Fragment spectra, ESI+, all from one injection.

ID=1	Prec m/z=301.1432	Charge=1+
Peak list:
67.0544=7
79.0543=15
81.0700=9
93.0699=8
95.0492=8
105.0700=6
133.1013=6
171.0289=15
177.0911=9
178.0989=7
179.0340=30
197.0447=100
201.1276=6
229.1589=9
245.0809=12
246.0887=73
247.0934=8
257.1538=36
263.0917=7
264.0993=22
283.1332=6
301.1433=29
Best ion formula, uncertain: C18H21O4+. Estimated probability 0.78. Retention time: 5.6 min.
Assigned peaks: 301.1433 = C18H21O4+ precursor; 283.1332 = C18H19O3+ (H2O lost); 257.1538 = C17H21O2+ (CO2 lost); 246.0887 = C14H14O4+•; 245.0809 = C14H13O4+ (C4H8 lost); 229.1589 = C16H21O+ (C2O3 lost); 201.1276 = C14H17O+; 179.0340 = C9H7O4+; 177.0911 = C11H13O2+; 133.1013 = C10H13+; 105.0700 = C8H9+; 95.0492 = C6H7O+; 93.0699 = C7H9+; 81.0700 = C6H9+; 79.0543 = C6H7+; 67.0544 = C5H7+

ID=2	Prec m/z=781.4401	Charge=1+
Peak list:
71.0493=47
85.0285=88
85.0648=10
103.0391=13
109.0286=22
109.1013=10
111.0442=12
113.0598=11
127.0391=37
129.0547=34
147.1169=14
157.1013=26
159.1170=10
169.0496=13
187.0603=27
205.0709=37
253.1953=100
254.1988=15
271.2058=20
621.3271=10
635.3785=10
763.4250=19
C41H65O14+; most likely C41H64O14 as [M+H]+. No structure assigned. Likely class: Steroids and steroid derivatives. Estimated probability 0.81. Retention time: 5.6 min.
Assigned peaks: 763.4250 = C41H63O13+ (H2O lost); 635.3785 = C35H55O10+; 621.3271 = C33H49O11+; 271.2058 = C19H27O+; 253.1953 = C19H25+; 205.0709 = C8H13O6+; 187.0603 = C8H11O5+; 169.0496 = C8H9O4+; 159.1170 = C12H15+; 157.1013 = C12H13+; 147.1169 = C11H15+; 129.0547 = C6H9O3+; 127.0391 = C6H7O3+; 113.0598 = C6H9O2+; 111.0442 = C6H7O2+; 109.1013 = C8H13+; 109.0286 = C6H5O2+; 103.0391 = C4H7O3+; 85.0648 = C5H9O+; 85.0285 = C4H5O2+; 71.0493 = C4H7O+

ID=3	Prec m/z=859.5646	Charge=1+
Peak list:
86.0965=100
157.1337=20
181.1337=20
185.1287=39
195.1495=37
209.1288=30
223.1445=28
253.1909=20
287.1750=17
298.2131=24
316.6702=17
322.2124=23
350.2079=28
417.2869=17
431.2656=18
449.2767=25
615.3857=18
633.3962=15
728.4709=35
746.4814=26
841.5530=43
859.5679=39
Losses from the precursor: H2O to 841.5530. Small ions: 157.1337 C8H17N2O+, 86.0965 C5H12N+. No confident formula. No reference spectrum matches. Retention time: 5.7 min.

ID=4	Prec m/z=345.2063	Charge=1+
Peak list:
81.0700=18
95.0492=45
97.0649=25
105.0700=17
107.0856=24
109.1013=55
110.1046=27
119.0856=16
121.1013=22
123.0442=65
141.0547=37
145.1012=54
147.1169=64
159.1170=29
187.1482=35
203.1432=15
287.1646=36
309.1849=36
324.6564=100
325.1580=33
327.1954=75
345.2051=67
The ion is C21H29O4+. Estimated probability 1.00. Retention time: 5.7 min.
Assigned peaks: 345.2051 = C21H29O4+ precursor; 327.1954 = C21H27O3+ (H2O lost); 309.1849 = C21H25O2+ (2 H2O lost); 287.1646 = C18H23O3+ (C3H6O lost); 203.1432 = C14H19O+; 187.1482 = C14H19+; 159.1170 = C12H15+; 147.1169 = C11H15+; 145.1012 = C11H13+; 141.0547 = C7H9O3+; 123.0442 = C7H7O2+; 121.1013 = C9H13+; 119.0856 = C9H11+; 109.1013 = C8H13+; 107.0856 = C8H11+; 105.0700 = C8H9+; 97.0649 = C6H9O+; 95.0492 = C6H7O+; 81.0700 = C6H9+

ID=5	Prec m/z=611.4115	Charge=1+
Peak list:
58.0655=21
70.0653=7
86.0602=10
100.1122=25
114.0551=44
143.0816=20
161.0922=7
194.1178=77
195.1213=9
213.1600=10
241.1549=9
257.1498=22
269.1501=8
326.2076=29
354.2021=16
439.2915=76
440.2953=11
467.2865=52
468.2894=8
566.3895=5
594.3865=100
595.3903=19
C30H55N6O7+; most likely C30H51N5O7 as [M+NH4]+. No structure assigned. Likely class: Peptidomimetics. Estimated probability 0.81. Retention time: 5.7 min.
Assigned peaks: 594.3865 = C30H52N5O7+ (NH3 lost); 566.3895 = C29H52N5O6+ (CH3NO lost); 467.2865 = C23H39N4O6+; 439.2915 = C22H39N4O5+; 354.2021 = C17H28N3O5+; 326.2076 = C16H28N3O4+; 257.1498 = C12H21N2O4+; 241.1549 = C12H21N2O3+; 213.1600 = C11H21N2O2+; 194.1178 = C11H16NO2+; 161.0922 = C6H13N2O3+; 143.0816 = C6H11N2O2+; 114.0551 = C5H8NO2+; 100.1122 = C6H14N+; 86.0602 = C4H8NO+; 70.0653 = C4H8N+; 58.0655 = C3H8N+

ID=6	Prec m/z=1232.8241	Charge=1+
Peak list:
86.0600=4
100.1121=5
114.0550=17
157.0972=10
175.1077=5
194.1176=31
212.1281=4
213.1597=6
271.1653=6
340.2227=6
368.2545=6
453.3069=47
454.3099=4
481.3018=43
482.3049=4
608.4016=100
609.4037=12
The ion is C62H110N11O14+. Another ion of the same compound would help confirm this. Estimated probability 0.91. Retention time: 5.7 min.
Assigned peaks: 340.2227 = C17H30N3O4+; 271.1653 = C13H23N2O4+; 213.1597 = C11H21N2O2+; 212.1281 = C11H18NO3+; 194.1176 = C11H16NO2+; 175.1077 = C7H15N2O3+; 157.0972 = C7H13N2O2+; 114.0550 = C5H8NO2+; 100.1121 = C6H14N+; 86.0600 = C4H8NO+

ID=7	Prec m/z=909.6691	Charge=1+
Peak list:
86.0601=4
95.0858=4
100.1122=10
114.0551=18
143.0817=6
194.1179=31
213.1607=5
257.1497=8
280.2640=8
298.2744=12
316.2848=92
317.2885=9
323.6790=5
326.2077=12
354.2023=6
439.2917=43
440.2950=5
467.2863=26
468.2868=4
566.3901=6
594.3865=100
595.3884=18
Small ions: 143.0817 C6H11N2O2+, 114.0551 C5H8NO2+, 100.1122 C6H14N+. No confident formula. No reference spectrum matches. Retention time: 5.7 min.

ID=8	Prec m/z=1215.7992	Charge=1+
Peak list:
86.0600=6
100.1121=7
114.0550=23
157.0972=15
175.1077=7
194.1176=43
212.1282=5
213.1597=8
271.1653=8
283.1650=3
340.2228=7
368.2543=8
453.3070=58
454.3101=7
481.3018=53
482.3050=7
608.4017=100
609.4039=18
The ion is C62H107N10O14+. Likely class: Peptidomimetics. Estimated probability 0.93. Retention time: 5.7 min.
Assigned peaks: 368.2543 = C19H34N3O4+; 340.2228 = C17H30N3O4+; 271.1653 = C13H23N2O4+; 213.1597 = C11H21N2O2+; 212.1282 = C11H18NO3+; 194.1176 = C11H16NO2+; 175.1077 = C7H15N2O3+; 157.0972 = C7H13N2O2+; 114.0550 = C5H8NO2+; 100.1121 = C6H14N+; 86.0600 = C4H8NO+

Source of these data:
Organism: Alternaria
MS platform: Q Exactive
Study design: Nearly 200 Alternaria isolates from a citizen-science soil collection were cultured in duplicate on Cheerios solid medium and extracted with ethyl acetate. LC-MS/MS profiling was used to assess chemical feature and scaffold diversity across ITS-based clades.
Time: 3 weeks
Extract: ethyl acetate
Material: fungal culture extract
Method: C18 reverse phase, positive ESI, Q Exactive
Dataset: Chemical and Genetic Fungal Diversity
MassIVE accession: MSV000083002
